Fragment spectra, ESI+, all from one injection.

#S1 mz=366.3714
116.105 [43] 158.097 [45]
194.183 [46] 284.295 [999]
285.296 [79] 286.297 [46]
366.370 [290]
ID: Tentative composition C24H48NO+. This scan alone may not settle the call. Observed at 8.8 min.
Candidates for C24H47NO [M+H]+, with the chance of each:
N-cyclohexyloctadecanamide, CCCCCCCCCCCCCCCCCC(=O)NC1CCCCC1: 0.10
other: 0.90
Peak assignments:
366.370 precursor
284.295 C18H38NO+

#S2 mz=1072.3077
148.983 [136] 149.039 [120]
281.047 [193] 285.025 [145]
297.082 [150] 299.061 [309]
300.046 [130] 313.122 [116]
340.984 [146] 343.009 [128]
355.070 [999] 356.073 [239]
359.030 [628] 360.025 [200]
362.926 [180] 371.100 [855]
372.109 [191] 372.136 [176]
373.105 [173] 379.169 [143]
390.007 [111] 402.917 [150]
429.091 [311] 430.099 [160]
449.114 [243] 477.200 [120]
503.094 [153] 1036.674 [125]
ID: Likely siloxane background ion. This scan alone may not settle the call. Observed at 11.3 min.

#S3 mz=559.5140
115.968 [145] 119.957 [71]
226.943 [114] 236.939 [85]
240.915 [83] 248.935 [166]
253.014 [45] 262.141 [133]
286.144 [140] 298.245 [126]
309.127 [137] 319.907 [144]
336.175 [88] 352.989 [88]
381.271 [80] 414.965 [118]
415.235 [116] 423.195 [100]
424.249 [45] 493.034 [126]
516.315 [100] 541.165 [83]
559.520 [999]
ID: Tentative composition C34H68N2NaO2+. This ion alone may not settle the call. Observed at 10.9 min.

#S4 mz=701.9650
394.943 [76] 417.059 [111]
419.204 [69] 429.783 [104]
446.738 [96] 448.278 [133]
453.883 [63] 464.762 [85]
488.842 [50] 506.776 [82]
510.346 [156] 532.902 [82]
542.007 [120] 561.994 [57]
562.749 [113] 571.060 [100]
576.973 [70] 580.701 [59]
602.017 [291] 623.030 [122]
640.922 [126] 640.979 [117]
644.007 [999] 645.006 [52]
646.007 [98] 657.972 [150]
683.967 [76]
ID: Formula candidates: C20H23BrFKNO18+ (score 1.00, explains 59%). If right, neutral C20H23BrFNO18, [M+K]+. Assuming C20H23BrFKNO18+: fragments: 683.967 C20H21BrFKNO17+, 646.007 C20H22BrFNO17+, 644.007 C20H23BrNO18+, 640.922 C18H16BrFKO17+, 602.017 C19H22BrFNO15+, 453.883 C10H7BrFKNO11+. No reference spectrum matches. Observed at 2.9 min.

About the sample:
Instrument: maXis
Run type: blank
Method: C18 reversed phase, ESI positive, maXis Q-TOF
Data set: Metabolomes from O. patagonica - V. mediterranei - V. coralliilyticus co-cultures
